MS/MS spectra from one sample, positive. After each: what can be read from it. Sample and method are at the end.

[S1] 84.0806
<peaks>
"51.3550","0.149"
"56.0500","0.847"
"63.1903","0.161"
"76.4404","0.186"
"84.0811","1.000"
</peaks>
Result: The ion is C5H10N+. This scan alone may not settle the call. Confidence 0.98. The spectrum may be mixed. Retention time: 806 s. Energy setting: 53.
Structure candidates for C5H11NO [M+H-H2O]+, most likely first: N-Butylformamide, CCCCNC=O: 0.16; Diethylformamide, CCN(C=O)CC: 0.03; not listed: 0.81
Fragment ions: 56.0500: C3H6N+ (C2H4 lost); 84.0811: C5H10N+ precursor

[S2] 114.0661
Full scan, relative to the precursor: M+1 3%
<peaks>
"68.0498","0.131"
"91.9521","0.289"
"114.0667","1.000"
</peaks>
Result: The ion is C4H8N3O+. This scan alone may not settle the call. Retention time: 806 s. Energy setting: 53.

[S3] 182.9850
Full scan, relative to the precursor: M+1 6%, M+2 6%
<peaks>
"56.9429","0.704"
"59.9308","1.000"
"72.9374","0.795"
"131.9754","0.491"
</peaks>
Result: Likely inorganic or metal-containing ion. Confidence 0.65. Retention time: 808 s. Energy setting: 53.

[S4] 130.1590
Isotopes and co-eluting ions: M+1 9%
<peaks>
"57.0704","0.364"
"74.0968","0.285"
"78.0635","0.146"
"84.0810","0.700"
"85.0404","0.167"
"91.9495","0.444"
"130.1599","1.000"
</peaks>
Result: Best ion formula, uncertain: C8H20N+. Retention time: 809 s. Energy setting: 53.

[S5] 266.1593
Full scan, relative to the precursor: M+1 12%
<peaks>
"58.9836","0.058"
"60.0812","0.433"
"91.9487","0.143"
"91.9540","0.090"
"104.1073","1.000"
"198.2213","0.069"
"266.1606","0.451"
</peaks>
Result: Tentatively C[N+](C)(C)CCOC1OC(CO)C(O)C(O)C1O or a related isomer (C11H24NO6, [M]+). Class: Organooxygen compounds. Confidence 0.51. Retention time: 809 s. Energy setting: 53.
Structure candidates for C11H24NO6 [M]+, most likely first: C[N+](C)(C)CCOC1OC(CO)C(O)C(O)C1O: 0.45; C[N+](C)(C)CCOCC1OC(O)C(O)C(O)C1O: 0.05; not listed: 0.50
Fragment ions: 60.0812: C3H10N+; 104.1073: C5H14NO+; 266.1606: C11H24NO6+ precursor

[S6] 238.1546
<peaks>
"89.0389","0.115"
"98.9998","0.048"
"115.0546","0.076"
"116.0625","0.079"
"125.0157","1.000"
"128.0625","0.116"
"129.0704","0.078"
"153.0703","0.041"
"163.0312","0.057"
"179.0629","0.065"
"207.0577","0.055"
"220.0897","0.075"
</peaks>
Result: No confident formula. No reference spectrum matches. The spectrum may be mixed. Retention time: 809 s. Energy setting: 53.

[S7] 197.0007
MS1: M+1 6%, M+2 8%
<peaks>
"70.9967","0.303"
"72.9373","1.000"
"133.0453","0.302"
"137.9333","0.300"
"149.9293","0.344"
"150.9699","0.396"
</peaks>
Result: Likely inorganic or metal-containing ion. Confidence 0.65. Retention time: 809 s. Energy setting: 53.

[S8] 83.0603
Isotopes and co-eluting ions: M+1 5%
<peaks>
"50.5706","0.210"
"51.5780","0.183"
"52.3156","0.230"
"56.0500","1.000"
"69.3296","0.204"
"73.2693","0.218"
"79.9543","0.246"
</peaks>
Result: The ion is C4H7N2+. This scan alone may not settle the call. Some main peaks are unassigned, so the spectrum may be mixed. Retention time: 812 s. Energy setting: 53.

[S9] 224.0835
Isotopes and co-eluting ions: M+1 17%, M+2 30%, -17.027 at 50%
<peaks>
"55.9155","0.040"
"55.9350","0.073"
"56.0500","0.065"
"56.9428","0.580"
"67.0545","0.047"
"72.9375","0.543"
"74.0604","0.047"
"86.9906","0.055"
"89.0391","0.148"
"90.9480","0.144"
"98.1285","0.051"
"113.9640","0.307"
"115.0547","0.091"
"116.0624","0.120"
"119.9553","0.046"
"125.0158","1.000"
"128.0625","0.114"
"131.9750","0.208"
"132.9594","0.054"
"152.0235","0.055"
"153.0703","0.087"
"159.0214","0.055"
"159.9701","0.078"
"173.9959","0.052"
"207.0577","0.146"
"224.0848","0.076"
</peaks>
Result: Precursor loses NH3 to 207.0577. No confident formula. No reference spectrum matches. Retention time: 812 s. Energy setting: 53.

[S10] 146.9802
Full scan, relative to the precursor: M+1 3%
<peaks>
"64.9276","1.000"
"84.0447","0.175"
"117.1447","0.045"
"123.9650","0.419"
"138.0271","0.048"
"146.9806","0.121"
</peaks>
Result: Likely inorganic or metal-containing ion. Confidence 0.65. Retention time: 812 s. Energy setting: 53.

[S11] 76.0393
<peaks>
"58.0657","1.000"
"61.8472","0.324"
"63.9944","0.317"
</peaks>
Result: The ion is C2H6NO2+. This scan alone may not settle the call. Some main peaks are unassigned, so the spectrum may be mixed. Retention time: 813 s. Energy setting: 53.

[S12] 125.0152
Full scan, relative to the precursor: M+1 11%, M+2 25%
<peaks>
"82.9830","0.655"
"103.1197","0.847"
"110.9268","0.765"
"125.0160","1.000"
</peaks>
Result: Best ion formula, uncertain: C7H6Cl+. This scan alone may not settle the call. Retention time: 813 s. Energy setting: 53.

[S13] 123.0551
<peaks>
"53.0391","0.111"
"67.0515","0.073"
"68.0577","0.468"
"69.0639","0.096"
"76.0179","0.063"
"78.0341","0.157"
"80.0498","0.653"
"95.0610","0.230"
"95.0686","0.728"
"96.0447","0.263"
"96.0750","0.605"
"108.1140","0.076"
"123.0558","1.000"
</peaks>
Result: The ion is C6H7N2O+. The spectrum may be mixed. Retention time: 816 s. Energy setting: 53.

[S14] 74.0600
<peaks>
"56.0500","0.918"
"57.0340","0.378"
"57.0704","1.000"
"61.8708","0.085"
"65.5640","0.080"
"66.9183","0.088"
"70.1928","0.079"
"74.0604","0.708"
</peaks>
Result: Likely formula C3H7NO ([M+H]+, ion C3H8NO+). Confidence 0.88. The spectrum may be mixed. Retention time: 816 s. Energy setting: 53.
Structure candidates for C3H7NO [M+H]+, most likely first: Aminoacetone, CC(=O)CN: 0.51; not listed: 0.49
Fragment ions: 56.0500: C3H6N+ (H2O lost); 57.0340: C3H5O+ (NH3 lost); 74.0604: C3H8NO+ precursor

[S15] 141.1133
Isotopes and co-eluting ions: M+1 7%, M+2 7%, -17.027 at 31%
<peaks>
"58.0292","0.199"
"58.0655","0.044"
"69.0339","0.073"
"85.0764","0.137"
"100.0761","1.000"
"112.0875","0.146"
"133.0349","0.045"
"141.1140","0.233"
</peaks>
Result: The ion is C6H13N4+. Some main peaks are unassigned, so the spectrum may be mixed. Retention time: 816 s. Energy setting: 53.

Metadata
Source: Rattus norvegicus
Instrument: Thermo Q Exactive Orbitrap
Treatment: fluoxetine
Dose: 15 mg/kg/day
Material: serum
Health: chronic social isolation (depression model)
Time: 3 weeks treatment
Sample: group: Chronic social isolation
Dataset: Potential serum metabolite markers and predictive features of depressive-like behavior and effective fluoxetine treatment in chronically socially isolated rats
